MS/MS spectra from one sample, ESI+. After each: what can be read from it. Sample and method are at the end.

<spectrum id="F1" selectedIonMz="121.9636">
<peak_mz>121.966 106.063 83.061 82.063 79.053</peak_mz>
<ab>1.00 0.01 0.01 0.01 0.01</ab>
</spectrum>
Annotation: Reads as inorganic or metal-containing ion. This scan alone may not settle the call. RT = 9.6 min

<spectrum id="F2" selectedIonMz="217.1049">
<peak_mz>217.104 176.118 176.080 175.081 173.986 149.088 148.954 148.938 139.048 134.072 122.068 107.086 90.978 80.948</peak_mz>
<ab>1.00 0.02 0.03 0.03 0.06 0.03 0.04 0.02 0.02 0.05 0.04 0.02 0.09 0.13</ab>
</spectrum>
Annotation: Reads as inorganic or metal-containing ion. This scan alone may not settle the call. RT = 9.7 min

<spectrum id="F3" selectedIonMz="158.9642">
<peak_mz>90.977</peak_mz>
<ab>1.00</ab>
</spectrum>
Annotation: Reads as salt cluster ion (C2H2O4Na3+). RT = 9.7 min

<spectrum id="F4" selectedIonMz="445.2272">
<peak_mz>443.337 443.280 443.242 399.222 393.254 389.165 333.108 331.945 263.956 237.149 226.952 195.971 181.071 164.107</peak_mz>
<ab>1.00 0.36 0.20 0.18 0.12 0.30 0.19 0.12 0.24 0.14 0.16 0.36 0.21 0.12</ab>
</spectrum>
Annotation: Precursor loses CH2O2 to 399.222, C4H8 to 389.165. No formula scored well. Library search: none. RT = 9.7 min

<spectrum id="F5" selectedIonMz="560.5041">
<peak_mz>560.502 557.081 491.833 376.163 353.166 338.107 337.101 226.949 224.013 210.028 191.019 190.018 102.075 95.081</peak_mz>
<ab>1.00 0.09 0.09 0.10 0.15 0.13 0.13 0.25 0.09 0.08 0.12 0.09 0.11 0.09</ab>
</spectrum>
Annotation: Best ion formula, uncertain: C36H66NO3+. This scan alone may not settle the call. RT = 9.7 min

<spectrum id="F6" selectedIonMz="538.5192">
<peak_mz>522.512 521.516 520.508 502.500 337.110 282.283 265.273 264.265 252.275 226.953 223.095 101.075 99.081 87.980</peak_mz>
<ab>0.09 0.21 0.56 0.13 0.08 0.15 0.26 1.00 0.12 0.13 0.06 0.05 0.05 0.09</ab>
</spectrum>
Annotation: The ion is C34H68NO3+. This scan alone may not settle the call. Much of the strong signal is not assigned to this ion. RT = 9.7 min

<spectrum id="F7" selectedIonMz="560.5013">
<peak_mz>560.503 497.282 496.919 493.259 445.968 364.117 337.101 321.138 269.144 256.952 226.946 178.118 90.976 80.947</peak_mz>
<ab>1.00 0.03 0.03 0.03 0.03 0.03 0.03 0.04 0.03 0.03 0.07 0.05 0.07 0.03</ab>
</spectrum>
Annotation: Best ion formula, uncertain: C36H66NO3+. This scan alone may not settle the call. RT = 9.7 min

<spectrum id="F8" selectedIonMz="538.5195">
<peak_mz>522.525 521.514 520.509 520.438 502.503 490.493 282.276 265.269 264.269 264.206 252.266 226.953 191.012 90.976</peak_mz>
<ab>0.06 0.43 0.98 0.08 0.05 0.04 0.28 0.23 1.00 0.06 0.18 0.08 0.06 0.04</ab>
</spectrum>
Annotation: Likely the lipid Cer 34:1;O2 (C34H67NO3, [M+H]+). This scan alone may not settle the call. RT = 9.8 min.
Annotated peaks: 264.269: C18H34N+ | 520.509: C34H66NO2+

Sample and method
Organism or sample type: Homo sapiens
Acquired on: impact
Clinical group: healthy
Method: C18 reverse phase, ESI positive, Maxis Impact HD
Time: day 24
Extract: ethanol-water (9:1)
Material: feces
Data set: Malawi Legume Study
